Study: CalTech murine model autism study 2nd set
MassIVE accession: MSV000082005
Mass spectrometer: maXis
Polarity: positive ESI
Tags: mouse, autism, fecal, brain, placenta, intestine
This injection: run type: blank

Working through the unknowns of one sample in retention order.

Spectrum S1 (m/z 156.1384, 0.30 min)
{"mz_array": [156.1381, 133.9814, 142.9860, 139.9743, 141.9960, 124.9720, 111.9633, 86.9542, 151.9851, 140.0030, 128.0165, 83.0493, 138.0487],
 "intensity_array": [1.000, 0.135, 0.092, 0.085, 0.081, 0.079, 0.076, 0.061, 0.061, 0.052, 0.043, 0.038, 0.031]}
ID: Best ion formula, uncertain: C9H18NO+.

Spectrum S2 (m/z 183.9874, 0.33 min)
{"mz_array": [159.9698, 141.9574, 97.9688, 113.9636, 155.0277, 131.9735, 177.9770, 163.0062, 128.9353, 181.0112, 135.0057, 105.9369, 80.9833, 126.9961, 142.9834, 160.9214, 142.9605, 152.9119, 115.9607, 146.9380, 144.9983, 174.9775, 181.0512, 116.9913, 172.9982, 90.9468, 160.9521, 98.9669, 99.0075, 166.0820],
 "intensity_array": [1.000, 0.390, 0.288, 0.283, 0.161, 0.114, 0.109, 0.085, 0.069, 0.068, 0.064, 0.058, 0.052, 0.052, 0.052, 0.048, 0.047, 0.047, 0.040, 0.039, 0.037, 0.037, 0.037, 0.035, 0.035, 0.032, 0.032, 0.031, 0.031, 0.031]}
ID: Likely inorganic or metal-containing ion.

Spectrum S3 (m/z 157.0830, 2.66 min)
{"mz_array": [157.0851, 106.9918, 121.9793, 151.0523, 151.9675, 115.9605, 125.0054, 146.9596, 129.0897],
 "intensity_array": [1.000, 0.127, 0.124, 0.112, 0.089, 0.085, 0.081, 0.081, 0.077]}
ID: Best ion formula, uncertain: C6H14NaO3+. This spectrum alone may not be enough to confirm it.

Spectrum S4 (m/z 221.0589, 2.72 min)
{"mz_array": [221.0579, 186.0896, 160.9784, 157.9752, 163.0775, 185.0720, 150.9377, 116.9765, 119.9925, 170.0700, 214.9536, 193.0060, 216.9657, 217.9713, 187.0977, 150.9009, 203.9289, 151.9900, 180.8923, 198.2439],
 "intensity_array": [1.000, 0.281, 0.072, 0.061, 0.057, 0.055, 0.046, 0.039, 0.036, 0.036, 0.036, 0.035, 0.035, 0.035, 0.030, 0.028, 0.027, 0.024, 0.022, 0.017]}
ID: Ion formula C10H10ClN4+; adduct and structure open. This scan alone may not settle the call.

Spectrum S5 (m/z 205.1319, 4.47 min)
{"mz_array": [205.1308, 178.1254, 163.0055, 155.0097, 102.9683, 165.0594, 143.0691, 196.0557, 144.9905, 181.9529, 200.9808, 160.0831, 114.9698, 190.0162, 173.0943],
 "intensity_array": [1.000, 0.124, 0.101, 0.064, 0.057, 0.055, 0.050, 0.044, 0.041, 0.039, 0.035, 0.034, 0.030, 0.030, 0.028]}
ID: Best ion formula, uncertain: C10H18N2NaO+. This scan alone may not settle the call.

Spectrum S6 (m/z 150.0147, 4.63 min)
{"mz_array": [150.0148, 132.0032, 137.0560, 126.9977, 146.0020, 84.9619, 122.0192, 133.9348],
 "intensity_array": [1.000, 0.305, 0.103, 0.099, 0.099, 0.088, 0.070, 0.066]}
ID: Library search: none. No confident formula. Neutral losses: H2O to 132.0032, CO to 122.0192.

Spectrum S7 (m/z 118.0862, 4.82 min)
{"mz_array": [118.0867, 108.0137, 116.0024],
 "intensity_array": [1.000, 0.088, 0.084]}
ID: Best ion formula, uncertain: C5H12NO2+.

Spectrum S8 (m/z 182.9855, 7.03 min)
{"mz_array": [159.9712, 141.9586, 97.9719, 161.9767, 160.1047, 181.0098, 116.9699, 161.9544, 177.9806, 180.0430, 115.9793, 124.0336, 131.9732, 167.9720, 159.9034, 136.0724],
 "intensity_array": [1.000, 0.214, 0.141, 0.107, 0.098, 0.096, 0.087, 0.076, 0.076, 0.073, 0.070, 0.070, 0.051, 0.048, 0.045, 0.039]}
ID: Likely inorganic or metal-containing ion.

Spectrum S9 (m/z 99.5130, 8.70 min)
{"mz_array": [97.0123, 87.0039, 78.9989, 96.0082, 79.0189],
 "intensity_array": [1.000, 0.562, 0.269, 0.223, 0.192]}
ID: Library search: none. No confident formula.

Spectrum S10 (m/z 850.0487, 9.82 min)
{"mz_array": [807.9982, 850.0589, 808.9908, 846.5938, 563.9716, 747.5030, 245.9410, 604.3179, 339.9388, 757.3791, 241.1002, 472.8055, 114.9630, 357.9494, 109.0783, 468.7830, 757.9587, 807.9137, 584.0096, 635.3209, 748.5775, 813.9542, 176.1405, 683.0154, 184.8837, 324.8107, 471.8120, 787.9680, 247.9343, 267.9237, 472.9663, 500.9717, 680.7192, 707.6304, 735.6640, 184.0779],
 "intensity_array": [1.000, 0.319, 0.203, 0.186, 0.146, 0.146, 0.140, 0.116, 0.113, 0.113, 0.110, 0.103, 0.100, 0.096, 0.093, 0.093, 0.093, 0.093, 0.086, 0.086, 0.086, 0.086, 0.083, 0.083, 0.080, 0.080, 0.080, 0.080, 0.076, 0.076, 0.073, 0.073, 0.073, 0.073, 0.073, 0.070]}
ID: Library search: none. No confident formula. Neutral losses: C3H6 to 807.9982.

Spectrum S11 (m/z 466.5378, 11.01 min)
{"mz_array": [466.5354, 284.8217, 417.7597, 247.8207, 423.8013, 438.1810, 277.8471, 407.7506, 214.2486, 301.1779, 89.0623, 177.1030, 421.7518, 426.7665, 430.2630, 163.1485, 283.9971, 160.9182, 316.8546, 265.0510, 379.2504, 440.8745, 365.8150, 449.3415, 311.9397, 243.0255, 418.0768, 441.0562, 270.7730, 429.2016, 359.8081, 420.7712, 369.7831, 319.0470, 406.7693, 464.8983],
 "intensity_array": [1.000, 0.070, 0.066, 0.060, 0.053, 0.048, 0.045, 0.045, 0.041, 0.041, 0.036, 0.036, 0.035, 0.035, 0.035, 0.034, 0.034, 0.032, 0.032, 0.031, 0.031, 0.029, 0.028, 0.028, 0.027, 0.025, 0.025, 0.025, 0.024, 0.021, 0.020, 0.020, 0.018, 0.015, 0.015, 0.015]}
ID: Best ion formula, uncertain: C32H68N+. This scan alone may not settle the call.

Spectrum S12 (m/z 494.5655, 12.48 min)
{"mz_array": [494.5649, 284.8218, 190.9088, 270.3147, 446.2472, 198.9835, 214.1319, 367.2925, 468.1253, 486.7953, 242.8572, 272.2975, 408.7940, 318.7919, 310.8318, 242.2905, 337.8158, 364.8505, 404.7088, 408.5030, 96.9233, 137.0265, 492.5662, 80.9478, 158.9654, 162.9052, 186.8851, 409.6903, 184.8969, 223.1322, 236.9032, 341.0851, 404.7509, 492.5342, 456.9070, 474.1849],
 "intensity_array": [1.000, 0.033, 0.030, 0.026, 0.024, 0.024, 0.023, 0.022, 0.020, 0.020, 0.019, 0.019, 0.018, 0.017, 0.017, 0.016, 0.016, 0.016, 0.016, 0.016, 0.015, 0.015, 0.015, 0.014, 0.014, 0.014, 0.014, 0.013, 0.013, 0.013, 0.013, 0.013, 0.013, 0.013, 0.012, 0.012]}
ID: Best ion formula, uncertain: C34H72N+.

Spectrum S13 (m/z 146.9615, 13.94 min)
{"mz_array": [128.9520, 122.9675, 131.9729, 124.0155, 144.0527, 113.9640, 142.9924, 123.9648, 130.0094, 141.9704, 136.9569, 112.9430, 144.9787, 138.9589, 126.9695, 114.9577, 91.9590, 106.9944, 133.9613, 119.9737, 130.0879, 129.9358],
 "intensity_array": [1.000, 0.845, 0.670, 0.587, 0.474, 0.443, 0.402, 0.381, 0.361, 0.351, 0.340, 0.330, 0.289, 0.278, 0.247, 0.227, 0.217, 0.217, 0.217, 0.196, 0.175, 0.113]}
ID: Best ion formula, uncertain: C2H5Cl2O3+. Another ion of the same compound would help confirm this. Much of the strong signal is not assigned to this ion.

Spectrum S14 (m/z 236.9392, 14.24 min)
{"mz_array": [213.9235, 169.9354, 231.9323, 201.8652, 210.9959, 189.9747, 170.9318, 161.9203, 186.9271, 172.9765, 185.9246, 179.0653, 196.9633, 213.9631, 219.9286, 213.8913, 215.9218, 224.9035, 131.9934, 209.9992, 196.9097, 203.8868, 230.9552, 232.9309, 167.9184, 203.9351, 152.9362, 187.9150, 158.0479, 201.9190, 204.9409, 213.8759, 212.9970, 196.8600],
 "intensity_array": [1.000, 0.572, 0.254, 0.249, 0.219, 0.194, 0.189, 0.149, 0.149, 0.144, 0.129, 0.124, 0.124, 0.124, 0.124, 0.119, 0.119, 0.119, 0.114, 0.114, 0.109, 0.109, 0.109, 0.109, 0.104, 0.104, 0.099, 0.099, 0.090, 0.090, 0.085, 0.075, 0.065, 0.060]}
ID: Likely inorganic or metal-containing ion. This scan alone may not settle the call.

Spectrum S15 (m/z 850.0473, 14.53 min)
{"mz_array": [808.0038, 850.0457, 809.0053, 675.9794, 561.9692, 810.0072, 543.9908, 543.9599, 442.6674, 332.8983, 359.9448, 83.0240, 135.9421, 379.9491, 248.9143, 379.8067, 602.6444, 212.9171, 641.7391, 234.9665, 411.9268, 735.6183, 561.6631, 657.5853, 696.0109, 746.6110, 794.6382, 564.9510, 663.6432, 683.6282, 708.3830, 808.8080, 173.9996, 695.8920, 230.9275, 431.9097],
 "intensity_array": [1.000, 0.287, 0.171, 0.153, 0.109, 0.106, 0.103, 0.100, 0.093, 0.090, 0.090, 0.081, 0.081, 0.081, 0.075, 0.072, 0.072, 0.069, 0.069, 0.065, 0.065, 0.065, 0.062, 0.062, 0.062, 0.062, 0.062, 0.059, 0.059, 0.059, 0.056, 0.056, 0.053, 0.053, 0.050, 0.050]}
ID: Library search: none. No confident formula. Neutral losses: C3H6 to 808.0038.

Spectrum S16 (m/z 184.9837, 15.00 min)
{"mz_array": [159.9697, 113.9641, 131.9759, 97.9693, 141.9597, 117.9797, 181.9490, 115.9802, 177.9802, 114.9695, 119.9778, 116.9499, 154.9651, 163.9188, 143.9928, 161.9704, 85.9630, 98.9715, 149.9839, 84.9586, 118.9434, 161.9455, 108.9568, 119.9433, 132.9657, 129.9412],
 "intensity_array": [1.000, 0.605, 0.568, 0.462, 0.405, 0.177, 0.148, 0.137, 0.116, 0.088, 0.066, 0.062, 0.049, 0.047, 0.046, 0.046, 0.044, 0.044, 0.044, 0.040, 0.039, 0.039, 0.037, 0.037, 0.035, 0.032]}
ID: Likely inorganic or metal-containing ion.
